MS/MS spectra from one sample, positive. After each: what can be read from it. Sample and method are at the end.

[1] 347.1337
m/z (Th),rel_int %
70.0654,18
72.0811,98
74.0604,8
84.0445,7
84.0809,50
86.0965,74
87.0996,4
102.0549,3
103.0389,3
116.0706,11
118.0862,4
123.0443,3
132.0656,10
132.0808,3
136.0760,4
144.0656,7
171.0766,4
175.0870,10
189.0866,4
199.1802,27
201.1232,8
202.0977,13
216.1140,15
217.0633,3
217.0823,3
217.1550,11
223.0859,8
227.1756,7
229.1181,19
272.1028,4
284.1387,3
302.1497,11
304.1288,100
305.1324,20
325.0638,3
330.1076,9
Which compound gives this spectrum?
Precursor loses HNCO to 304.1288. Small ions: 144.0656 C6H10NO3+, 132.0656 C5H10NO3+, 116.0706 C5H10NO2+, 86.0965 C5H12N+, 84.0809 C5H10N+, 84.0445 C4H6NO+, 74.0604 C3H8NO+, 72.0811 C4H10N+, 70.0654 C4H8N+. Tentative formulas, best first: C16H19N4O5+, score 0.21. It comes off at 78 s.

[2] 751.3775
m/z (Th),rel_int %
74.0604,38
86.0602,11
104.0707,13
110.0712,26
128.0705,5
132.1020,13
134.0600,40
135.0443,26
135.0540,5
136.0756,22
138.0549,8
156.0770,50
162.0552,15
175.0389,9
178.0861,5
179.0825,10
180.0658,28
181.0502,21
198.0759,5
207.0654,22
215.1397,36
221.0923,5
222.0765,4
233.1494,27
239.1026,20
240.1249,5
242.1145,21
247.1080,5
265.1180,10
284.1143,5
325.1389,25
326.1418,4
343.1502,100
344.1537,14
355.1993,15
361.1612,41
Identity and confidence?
Small ions: 104.0707 C4H10NO2+, 86.0602 C4H8NO+, 74.0604 C3H8NO+. It comes off at 87 s.

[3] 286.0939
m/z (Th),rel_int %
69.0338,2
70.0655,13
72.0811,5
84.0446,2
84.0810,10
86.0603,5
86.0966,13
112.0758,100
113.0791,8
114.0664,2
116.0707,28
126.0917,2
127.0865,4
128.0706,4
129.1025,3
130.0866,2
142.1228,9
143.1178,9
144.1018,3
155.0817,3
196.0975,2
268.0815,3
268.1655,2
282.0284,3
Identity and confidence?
Small ions: 116.0707 C5H10NO2+, 86.0966 C5H12N+, 84.0810 C5H10N+, 72.0811 C4H10N+, 70.0655 C4H8N+. Tentative formulas, best first: C12H17ClN3O3+, score 0.09. It comes off at 88 s.

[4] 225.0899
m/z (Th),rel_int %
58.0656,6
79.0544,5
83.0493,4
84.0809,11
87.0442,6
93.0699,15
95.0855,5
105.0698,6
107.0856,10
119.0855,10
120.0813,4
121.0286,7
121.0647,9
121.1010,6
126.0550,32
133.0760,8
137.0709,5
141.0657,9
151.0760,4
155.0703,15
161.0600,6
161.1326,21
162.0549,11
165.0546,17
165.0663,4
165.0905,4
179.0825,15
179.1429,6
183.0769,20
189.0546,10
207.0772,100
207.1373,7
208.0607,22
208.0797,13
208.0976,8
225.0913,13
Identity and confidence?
Small ions: 133.0760 C8H9N2+, 119.0855 C9H11+, 107.0856 C8H11+, 105.0698 C8H9+, 95.0855 C7H11+, 93.0699 C7H9+, 87.0442 C4H7O2+, 84.0809 C5H10N+, 58.0656 C3H8N+. It comes off at 89 s.

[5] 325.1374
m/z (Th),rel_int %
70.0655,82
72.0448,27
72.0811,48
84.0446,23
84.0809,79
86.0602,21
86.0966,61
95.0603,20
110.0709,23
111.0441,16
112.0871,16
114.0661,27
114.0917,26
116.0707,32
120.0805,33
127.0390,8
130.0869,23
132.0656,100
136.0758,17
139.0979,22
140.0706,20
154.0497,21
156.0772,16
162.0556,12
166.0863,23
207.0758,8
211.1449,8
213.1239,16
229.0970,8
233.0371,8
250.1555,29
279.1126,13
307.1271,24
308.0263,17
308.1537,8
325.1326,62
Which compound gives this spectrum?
Precursor loses H2O to 307.1271. Small ions: 132.0656 C5H10NO3+, 130.0869 C6H12NO2+, 120.0805 C8H10N+, 116.0707 C5H10NO2+, 95.0603 C5H7N2+, 86.0966 C5H12N+, 86.0602 C4H8NO+, 84.0809 C5H10N+, 84.0446 C4H6NO+, 72.0811 C4H10N+, 72.0448 C3H6NO+, 70.0655 C4H8N+. It comes off at 89 s.

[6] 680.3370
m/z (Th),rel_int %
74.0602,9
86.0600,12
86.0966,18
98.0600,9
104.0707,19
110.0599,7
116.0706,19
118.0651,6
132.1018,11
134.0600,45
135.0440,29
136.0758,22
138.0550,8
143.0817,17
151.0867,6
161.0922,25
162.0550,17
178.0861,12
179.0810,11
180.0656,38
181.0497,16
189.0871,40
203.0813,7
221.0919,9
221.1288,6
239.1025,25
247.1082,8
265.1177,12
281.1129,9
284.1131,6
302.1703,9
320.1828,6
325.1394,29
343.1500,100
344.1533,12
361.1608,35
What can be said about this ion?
Small ions: 118.0651 C8H8N+, 116.0706 C5H10NO2+, 104.0707 C4H10NO2+, 86.0966 C5H12N+, 86.0600 C4H8NO+, 74.0602 C3H8NO+. It comes off at 83 s.

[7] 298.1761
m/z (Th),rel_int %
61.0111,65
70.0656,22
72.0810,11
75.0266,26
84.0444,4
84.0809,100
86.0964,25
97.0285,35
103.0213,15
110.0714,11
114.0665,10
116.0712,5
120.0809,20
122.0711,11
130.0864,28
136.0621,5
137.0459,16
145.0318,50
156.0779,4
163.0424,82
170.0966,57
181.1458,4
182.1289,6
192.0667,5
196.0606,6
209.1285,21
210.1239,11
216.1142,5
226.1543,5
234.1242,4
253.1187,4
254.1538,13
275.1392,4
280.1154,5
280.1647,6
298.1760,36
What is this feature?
Tentative composition C14H24N3O4+. (p = 0.51). It comes off at 71 s.
Peak formulas, by exact mass: 70.0656 = C4H8N+; 72.0810 = C4H10N+; 84.0809 = C5H10N+; 86.0964 = C5H12N+; 97.0285 = C5H5O2+; 110.0714 = C5H8N3+; 114.0665 = C4H8N3O+; 116.0712 = C5H10NO2+; 120.0809 = C8H10N+; 122.0711 = C6H8N3+; 130.0864 = C6H12NO2+; 170.0966 = C12H12N+; 182.1289 = C9H16N3O+; 196.0606 = C9H10NO4+; 209.1285 = C11H17N2O2+; 210.1239 = C10H16N3O2+; 216.1142 = C12H14N3O+; 226.1543 = C11H20N3O2+; 234.1242 = C12H16N3O2+; 253.1187 = C12H17N2O4+; 280.1647 = C14H22N3O3+; 298.1760 = C14H24N3O4+ (precursor)

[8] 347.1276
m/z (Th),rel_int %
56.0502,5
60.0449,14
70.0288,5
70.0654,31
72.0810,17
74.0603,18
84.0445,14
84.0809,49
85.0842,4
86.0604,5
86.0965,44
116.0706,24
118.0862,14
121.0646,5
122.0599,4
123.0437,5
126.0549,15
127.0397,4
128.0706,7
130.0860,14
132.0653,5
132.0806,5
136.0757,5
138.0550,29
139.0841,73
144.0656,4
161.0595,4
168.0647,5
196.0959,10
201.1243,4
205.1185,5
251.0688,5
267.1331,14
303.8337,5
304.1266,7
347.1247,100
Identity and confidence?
Small ions: 144.0656 C6H10NO3+, 132.0806 C9H10N+, 132.0653 C5H10NO3+, 127.0397 C6H7O3+, 118.0862 C5H12NO2+, 116.0706 C5H10NO2+, 86.0965 C5H12N+, 86.0604 C4H8NO+, 84.0809 C5H10N+, 84.0445 C4H6NO+, 74.0603 C3H8NO+, 72.0810 C4H10N+, 70.0654 C4H8N+, 70.0288 C3H4NO+, 60.0449 C2H6NO+, 56.0502 C3H6N+. It comes off at 65 s.

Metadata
Sample origin: Mus musculus
Acquired on: Q Exactive
Preparation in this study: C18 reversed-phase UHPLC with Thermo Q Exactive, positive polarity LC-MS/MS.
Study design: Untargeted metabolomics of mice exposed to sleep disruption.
Treatment: sleep disruption (group not specified)
Method: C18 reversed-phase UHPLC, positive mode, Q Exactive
Strain: C57BL/6N
Data set: ONR MouseStudy
Tags: Sleep disruption
Accession: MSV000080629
